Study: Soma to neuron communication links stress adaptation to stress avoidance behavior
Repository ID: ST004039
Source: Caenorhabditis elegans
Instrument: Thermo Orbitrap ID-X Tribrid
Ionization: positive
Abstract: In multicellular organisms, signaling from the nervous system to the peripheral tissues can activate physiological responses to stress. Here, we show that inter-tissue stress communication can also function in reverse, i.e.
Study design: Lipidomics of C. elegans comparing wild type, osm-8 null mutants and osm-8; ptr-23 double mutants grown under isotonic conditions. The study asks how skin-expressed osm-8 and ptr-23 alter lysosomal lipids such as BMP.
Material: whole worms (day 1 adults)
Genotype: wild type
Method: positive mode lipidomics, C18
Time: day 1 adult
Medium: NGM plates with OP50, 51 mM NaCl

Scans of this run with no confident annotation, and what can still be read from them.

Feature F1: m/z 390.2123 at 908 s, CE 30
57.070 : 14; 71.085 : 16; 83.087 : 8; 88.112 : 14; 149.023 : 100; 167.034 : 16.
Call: By mass alone: 88.112 C5H14N+, 71.085 C5H11+, 57.070 C4H9+. The spectrum may be mixed.

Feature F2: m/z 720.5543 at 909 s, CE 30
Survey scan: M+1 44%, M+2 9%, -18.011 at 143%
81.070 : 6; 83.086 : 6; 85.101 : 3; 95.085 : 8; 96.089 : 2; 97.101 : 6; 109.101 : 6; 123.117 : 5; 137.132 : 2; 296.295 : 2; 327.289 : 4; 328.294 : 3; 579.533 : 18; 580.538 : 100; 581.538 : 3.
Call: Ion formula C39H79NO8P+; adduct and structure open.

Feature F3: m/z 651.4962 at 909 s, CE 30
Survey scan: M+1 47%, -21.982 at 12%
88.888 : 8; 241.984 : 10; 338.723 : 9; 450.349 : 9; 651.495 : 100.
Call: Best ion formula, uncertain: C40H68NaO5+. This ion alone may not settle the call.

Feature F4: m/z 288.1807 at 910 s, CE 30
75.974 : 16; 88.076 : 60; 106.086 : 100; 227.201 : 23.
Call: Best ion formula, uncertain: C14H26NO5+. This scan alone may not settle the call. Confidence 0.88. The spectrum may be mixed.
Peak assignments: m/z 88.076 C4H10NO+; m/z 106.086 C4H12NO2+

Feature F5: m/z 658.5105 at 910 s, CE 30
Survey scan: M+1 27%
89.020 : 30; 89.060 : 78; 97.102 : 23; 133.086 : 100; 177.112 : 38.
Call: Ion C33H72NO11+, likely [M+NH4]+ of C33H68O11; structure open. Class: Organooxygen compounds. Confidence 0.74.
Chance of each structure for C33H68O11 [M+NH4]+: C13-Alcohol-10-ethoxylate, CCCCCCCCCCCCCOCCOCCOCCOCCOCCOCCOCCOCCOCCOCCO 0.34; something else 0.66
Peak assignments: m/z 89.060 C4H9O2+; m/z 97.102 C7H13+; m/z 133.086 C6H13O3+; m/z 177.112 C8H17O4+

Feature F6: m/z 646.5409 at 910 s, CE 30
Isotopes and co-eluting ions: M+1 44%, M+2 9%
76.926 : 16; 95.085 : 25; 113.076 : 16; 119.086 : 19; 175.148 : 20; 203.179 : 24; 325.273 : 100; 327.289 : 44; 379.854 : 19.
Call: Best ion formula, uncertain: C40H72NO5+.
Peak assignments: m/z 95.085 C7H11+; m/z 119.086 C9H11+; m/z 175.148 C13H19+; m/z 203.179 C15H23+; m/z 325.273 C20H37O3+; m/z 327.289 C20H39O3+

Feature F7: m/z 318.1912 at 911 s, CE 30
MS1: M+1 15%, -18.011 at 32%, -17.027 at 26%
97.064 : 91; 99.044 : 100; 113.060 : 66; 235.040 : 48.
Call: Best ion formula, uncertain: C15H28NO6+. Confidence 0.72.
Peak assignments: m/z 97.064 C6H9O+; m/z 99.044 C5H7O2+; m/z 113.060 C6H9O2+

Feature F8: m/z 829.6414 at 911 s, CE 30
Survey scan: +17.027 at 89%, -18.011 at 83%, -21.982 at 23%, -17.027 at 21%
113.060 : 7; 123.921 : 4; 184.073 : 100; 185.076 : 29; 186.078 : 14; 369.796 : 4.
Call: Best ion formula, uncertain: C46H90N2O8P+. This ion alone may not settle the call. Confidence 0.79.
Peak assignments: m/z 113.060 C6H9O2+; m/z 184.073 C5H15NO4P+

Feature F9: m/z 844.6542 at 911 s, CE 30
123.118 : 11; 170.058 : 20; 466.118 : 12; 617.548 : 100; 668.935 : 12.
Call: Best ion formula, uncertain: C46H91N3O8P+. This ion alone may not settle the call. Confidence 0.72. The spectrum may be mixed.
Peak assignments: m/z 123.118 C9H15+; m/z 170.058 C4H13NO4P+; m/z 617.548 C40H73O4+

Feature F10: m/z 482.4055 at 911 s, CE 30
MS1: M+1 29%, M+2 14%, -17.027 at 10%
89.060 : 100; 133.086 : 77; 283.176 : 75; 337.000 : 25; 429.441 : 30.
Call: Ion C25H56NO7+, likely [M+NH4]+ of C25H52O7; structure open. Class: Organooxygen compounds. This scan alone may not settle the call. Confidence 0.92.
Chance of each structure for C25H52O7 [M+NH4]+: CCCCCCCCCCCCCOCCOCCOCCOCCOCCOCCO 0.30; CCCCCCCCCCCC(C)OCCOCCOCCOCCOCCOCCO (in silico) 0.04; CC(C)CCCCCCCCCCOCCOCCOCCOCCOCCOCCO 0.03; something else 0.63

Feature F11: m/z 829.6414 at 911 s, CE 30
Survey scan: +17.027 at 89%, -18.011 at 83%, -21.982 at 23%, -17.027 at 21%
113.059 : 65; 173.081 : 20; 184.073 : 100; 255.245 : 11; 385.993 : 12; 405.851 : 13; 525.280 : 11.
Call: By mass alone: 173.081 C8H13O4+, 113.059 C6H9O2+.

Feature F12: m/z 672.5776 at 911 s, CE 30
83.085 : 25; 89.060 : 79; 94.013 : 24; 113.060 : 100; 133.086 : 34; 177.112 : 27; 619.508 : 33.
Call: Best ion formula, uncertain: C39H78NO7+. This scan alone may not settle the call. Confidence 0.80. The spectrum may be mixed.
Peak assignments: m/z 83.085 C6H11+; m/z 113.060 C6H9O2+

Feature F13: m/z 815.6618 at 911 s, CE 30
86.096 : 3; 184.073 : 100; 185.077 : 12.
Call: Tentatively the lipid PC O-38:3 (C46H88NO7P, [M+NH4]+). Confidence 0.57. The spectrum may be mixed.
Peak assignments: m/z 184.073 C5H15NO4P+

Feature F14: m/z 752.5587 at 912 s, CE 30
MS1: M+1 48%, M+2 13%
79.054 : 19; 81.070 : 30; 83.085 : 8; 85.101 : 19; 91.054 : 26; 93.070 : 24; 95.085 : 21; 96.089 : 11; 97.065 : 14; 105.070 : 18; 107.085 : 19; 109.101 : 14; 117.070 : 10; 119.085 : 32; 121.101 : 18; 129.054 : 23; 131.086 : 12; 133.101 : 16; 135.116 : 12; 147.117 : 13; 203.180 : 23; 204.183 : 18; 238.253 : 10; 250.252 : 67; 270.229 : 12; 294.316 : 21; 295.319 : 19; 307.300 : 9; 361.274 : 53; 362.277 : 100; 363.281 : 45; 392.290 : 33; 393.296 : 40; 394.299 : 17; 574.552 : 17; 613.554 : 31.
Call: Ion formula C43H79NO7P+; adduct and structure open. Class: Glycerophospholipids. Confidence 0.96.
Peak assignments: m/z 79.054 C6H7+; m/z 81.070 C6H9+; m/z 83.085 C6H11+; m/z 85.101 C6H13+; m/z 91.054 C7H7+; m/z 93.070 C7H9+; m/z 95.085 C7H11+; m/z 97.065 C6H9O+; m/z 105.070 C8H9+; m/z 107.085 C8H11+; m/z 109.101 C8H13+; m/z 117.070 C9H9+; m/z 119.085 C9H11+; m/z 121.101 C9H13+; m/z 129.054 C6H9O3+; m/z 131.086 C10H11+; m/z 133.101 C10H13+; m/z 135.116 C10H15+; m/z 147.117 C11H15+; m/z 203.180 C15H23+; m/z 238.253 C16H32N+; m/z 250.252 C17H32N+; m/z 294.316 C20H40N+; m/z 307.300 C21H39O+; m/z 361.274 C23H37O3+; m/z 392.290 C24H40O4+•; m/z 613.554 C41H73O3+

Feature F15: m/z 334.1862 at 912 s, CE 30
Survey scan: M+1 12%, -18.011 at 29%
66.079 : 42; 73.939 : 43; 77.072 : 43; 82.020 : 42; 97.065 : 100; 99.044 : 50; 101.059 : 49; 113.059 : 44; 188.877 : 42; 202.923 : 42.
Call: Best ion formula, uncertain: C15H28NO7+. This scan alone may not settle the call. Some main peaks are unassigned, so the spectrum may be mixed.

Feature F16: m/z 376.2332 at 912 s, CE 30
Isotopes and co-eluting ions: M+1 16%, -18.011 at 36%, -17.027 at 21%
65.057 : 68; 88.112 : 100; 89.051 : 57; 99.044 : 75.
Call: Best ion formula, uncertain: C18H34NO7+. This ion alone may not settle the call. Confidence 0.74.
Peak assignments: m/z 88.112 C5H14N+; m/z 99.044 C5H7O2+
